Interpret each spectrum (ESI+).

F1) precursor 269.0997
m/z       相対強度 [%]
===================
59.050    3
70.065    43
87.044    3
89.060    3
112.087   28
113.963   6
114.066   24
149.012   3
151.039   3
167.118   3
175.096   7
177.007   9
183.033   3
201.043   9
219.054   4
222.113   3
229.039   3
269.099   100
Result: Low-mass fragments fit 89.060 C4H9O2+, 87.044 C4H7O2+, 70.065 C4H8N+, 59.050 C3H7O+. Possible markers: 70.065 (proline immonium). RT = 39 s

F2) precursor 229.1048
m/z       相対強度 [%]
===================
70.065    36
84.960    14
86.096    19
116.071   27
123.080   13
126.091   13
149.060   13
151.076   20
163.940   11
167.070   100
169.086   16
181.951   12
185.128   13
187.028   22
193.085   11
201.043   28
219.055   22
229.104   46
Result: Low-mass fragments fit 86.096 C5H12N+, 70.065 C4H8N+. Possible markers: 86.096 (leucine or isoleucine immonium), 70.065 (proline immonium). RT = 41 s

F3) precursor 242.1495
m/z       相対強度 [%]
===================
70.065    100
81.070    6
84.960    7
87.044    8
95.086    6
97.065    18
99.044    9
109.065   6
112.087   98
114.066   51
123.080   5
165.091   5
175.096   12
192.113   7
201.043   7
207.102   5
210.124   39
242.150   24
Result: Candidate ion formulas, none certain: C11H20N3O3+ 0.56. The first would be C11H19N3O3 as [M+H]+. If C11H20N3O3+: fragment formulas: 210.124 C10H16N3O2+, 192.113 C10H14N3O+, 165.091 C10H13O2+, 123.080 C8H11O+, 114.066 C4H8N3O+, 112.087 C5H10N3+, 109.065 C7H9O+, 99.044 C5H7O2+, 97.065 C6H9O+, 95.086 C7H11+, 87.044 C4H7O2+, 81.070 C6H9+, 70.065 C4H8N+. Neutral losses: CH4O to 210.124. RT = 41 s

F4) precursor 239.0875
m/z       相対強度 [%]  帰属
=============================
59.050    15        C3H7O+
70.065    4
73.029    7         C3H5O2+
89.060    76        C4H9O2+
105.034   25        C7H5O+
112.087   5
133.086   37        C6H13O3+
151.096   3         C6H15O4+ (C4HNaO lost)
163.075   23        C10H11O2+ (H5NaO3 lost)
177.111   4
179.068   67        C8H12NaO3+ (C2H4O2 lost)
180.071   7
189.042   4
195.123   35
215.022   3
221.079   6         C10H14NaO4+ (H2O lost)
221.129   3
239.089   100       C10H16NaO5+ (precursor)
Result: Best ion formula, uncertain: C10H16NaO5+. This scan alone may not settle the call. RT = 39 s

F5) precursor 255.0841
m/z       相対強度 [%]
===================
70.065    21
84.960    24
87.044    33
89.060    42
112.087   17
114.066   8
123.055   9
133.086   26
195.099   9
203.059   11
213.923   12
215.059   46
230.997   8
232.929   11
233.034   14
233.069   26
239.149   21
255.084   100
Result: Neutral losses: C2H8NO4P to 114.066. Low-mass fragments fit 89.060 C4H9O2+, 87.044 C4H7O2+, 70.065 C4H8N+. Possible markers: 89.060 (polyethylene glycol unit), 70.065 (proline immonium). RT = 40 s

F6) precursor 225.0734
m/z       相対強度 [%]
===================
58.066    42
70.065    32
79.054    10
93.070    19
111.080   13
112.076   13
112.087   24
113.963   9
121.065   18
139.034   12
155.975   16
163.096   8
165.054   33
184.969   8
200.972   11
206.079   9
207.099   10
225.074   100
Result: Low-mass fragments fit 93.070 C7H9+, 79.054 C6H7+, 70.065 C4H8N+, 58.066 C3H8N+. Possible markers: 70.065 (proline immonium). RT = 39 s

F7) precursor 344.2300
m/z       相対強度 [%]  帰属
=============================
70.066    18
89.060    100       C4H9O2+ from *CCOCCO
105.034   54        C7H5O+
106.037   5
112.087   15
133.086   54        C6H13O3+ from *CCOCCOCCO
134.089   3
139.086   3
140.068   29
157.083   5
163.076   76        C10H11O2+
164.079   15
177.112   11        C8H17O4+ from *CCOCCOCCOCCO
199.143   3
221.138   3
301.223   3
325.175   3
327.200   29        C14H31O8+ (NH3 lost)
Result: [M+NH4]+ of C14H30O8, probably heptaethylene glycol, OCCOCCOCCOCCOCCOCCOCCO. Class: Organooxygen compounds. RT = 38 s.
Chance of each structure for C14H30O8 [M+NH4]+: heptaethylene glycol, OCCOCCOCCOCCOCCOCCOCCO: 0.87; other: 0.13

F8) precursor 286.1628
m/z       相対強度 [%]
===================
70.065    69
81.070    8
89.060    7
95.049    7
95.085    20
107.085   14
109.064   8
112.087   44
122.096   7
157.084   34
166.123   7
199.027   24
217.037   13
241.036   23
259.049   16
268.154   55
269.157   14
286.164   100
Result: Low-mass fragments fit 122.096 C8H12N+, 112.087 C5H10N3+, 107.085 C8H11+, 95.085 C7H11+, 89.060 C4H9O2+, 81.070 C6H9+, 70.065 C4H8N+. Possible markers: 70.065 (proline immonium). RT = 40 s

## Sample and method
Species: Homo sapiens
Instrument: Q Exactive
Sample: method: C18 reverse phase, positive ESI, Q Exactive; extract: ethanol-water (9:1); material: feces; time: day 7
